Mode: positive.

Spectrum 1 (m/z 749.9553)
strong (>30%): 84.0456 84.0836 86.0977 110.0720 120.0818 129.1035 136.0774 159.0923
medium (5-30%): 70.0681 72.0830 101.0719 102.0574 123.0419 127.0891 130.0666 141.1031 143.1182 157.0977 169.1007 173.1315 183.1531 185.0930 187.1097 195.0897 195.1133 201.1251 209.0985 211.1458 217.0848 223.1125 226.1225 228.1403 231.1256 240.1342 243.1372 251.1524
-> By mass alone: 173.1315 C13H17+, 169.1007 C13H13+. Formula: undetermined. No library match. Retention 313 s.

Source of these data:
Organism: Rattus sp.
MS platform: maXis
Preparation in this study: C18 reversed-phase UHPLC with Bruker maXis Impact, positive polarity LC-MS/MS.
This injection: material: pelvic floor muscle
Project: Rat Pelvic Floor Muscles Test Dataset Upload 2
